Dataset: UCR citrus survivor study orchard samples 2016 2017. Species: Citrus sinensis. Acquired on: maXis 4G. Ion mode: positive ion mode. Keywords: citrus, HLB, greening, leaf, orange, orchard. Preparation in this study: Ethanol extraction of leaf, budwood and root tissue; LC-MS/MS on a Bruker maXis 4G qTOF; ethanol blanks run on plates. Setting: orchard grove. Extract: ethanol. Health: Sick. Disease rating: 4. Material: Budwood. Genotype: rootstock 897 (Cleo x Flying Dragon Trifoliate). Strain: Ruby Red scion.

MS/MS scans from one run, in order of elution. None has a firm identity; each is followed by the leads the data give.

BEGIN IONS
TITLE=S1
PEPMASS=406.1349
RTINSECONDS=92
141.0561 152 C7H9O3+
145.0285 155 C9H5O2+
145.0513 162
149.0598 105 C9H9O2+
177.0552 999 C10H9O3+
178.0597 182
231.0515 117 C9H11O7+ loss of C7H13NO4
233.0278 122
249.0782 111
353.0975 106 C12H19NO11+•
END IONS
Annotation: Ion formula probably C16H24NO11+. This scan alone may not settle the call.

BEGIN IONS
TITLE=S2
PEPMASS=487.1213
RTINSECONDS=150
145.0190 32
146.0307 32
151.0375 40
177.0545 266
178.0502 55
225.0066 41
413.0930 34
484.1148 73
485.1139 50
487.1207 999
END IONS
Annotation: Ion formula C22H24NaO11+; adduct and structure open. This ion alone may not settle the call.

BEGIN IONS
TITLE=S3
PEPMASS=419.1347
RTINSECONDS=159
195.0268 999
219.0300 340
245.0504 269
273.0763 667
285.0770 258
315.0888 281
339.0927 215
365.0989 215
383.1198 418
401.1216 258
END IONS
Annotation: Likely formula C21H22O9 ([M+H]+, ion C21H23O9+). Some main peaks are unassigned, so the spectrum may be mixed.

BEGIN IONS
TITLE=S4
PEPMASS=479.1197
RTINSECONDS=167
85.0272 53
97.0297 48 C5H5O2+
145.0504 69 C6H9O4+
147.0430 43
163.0376 137
302.0462 137
303.0842 55
317.0665 999 C16H13O7+ loss of C6H10O5
318.0702 169
319.0729 42
END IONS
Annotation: Ion formula probably C22H23O12+. May be an in-source fragment.

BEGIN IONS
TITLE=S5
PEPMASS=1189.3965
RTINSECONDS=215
129.0551 66 C6H9O3+
147.0652 81 C6H11O4+
287.0920 999 C16H15O5+
288.0947 168
329.1042 76 C18H17O6+
433.1499 208 C22H25O9+
449.1466 112 C22H25O10+
595.2028 277
596.2089 75
741.2652 72
END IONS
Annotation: Ion formula probably C56H69O28+.

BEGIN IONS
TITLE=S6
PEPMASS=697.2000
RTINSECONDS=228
127.0371 110
177.0505 72
207.0661 169 C11H11O4+
355.1052 110 C16H19O9+
361.0563 128 C17H13O9+
376.0755 114
391.1026 999 C19H19O9+
392.1133 138 C19H20O9+•
393.0939 93
697.1993 194 C31H37O18+ precursor
END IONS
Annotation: Likely formula C31H36O18 ([M+H]+, ion C31H37O18+).
Candidates for C31H36O18 [M+H]+, with the chance of each: 38% COc1cc(-c2oc3c(OC)c(O)c(OC)c(OC)c3c(=O)c2OC2OC(COC(=O)CC(C)(O)CC(=O)O)C(O)C(O)C2O)ccc1O; 62% something else

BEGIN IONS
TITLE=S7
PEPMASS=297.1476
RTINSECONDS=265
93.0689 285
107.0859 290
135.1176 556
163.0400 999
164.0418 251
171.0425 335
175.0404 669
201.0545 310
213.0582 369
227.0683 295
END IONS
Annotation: Ion formula C19H21O3+; adduct and structure open. This scan alone may not settle the call.

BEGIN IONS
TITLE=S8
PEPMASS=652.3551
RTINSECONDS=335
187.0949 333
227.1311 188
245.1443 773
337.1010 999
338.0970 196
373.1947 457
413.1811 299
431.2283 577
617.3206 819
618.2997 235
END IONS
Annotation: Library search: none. No confident formula. Mass differences fit H2O + NH3 to 617.3206.

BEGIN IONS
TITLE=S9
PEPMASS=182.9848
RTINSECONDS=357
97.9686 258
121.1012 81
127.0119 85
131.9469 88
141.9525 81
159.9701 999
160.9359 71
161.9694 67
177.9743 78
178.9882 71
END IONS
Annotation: Reads as inorganic or metal-containing ion.

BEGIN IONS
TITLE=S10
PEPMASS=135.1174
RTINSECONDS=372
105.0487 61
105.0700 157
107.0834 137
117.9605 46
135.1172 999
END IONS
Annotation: Ion formula C10H15+; adduct and structure open.

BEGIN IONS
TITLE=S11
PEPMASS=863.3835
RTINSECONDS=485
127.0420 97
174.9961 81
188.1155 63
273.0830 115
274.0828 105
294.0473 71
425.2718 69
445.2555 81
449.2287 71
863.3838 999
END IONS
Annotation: Ion formula probably C45H60NaO15+. This ion alone may not settle the call.

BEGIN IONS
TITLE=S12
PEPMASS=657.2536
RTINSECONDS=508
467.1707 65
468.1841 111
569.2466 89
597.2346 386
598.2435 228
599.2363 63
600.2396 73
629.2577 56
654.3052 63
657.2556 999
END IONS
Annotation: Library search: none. No confident formula. Mass differences fit CO to 629.2577, C2H4O2 to 597.2346.

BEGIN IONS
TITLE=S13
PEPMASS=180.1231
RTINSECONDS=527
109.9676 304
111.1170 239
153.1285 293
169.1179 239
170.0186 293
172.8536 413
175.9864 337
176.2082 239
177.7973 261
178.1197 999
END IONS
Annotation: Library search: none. No confident formula. Fragments with one fitting formula: 111.1170 C8H15+.

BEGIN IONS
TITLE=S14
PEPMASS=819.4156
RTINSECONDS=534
129.0540 198
153.0195 266 C7H5O4+
171.0295 200 C7H7O5+
273.0753 999 C15H13O5+
274.0758 214
315.0881 170 C17H15O6+
341.2627 163
383.2809 342 C22H39O5+
401.2822 163
511.3195 155
END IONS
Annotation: Ion formula probably C43H63O15+. This scan alone may not settle the call.
Candidates for C43H62O15 [M+H]+, with the chance of each: 23% CCCCCCCCCCCCCCCC(=O)OCC1OC(Oc2cc(O)c3c(c2)OC(c2ccc(O)cc2)CC3=O)C(OC2OC(C)C(O)C(O)C2O)C(O)C1O; 77% something else

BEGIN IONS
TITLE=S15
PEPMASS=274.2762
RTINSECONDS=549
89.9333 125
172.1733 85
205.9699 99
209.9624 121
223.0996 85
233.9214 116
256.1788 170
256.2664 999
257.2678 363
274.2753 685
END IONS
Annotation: Ion formula probably C16H36NO2+. This scan alone may not settle the call.

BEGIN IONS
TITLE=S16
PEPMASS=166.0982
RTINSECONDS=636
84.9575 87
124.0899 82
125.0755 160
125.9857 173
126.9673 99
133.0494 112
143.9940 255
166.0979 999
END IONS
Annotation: Ion formula probably C8H12N3O+. The call may need more than this one scan.

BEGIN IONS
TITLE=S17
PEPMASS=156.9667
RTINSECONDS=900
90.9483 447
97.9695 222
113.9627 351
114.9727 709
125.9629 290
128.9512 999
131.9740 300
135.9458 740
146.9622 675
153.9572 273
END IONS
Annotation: Reads as inorganic or metal-containing ion.
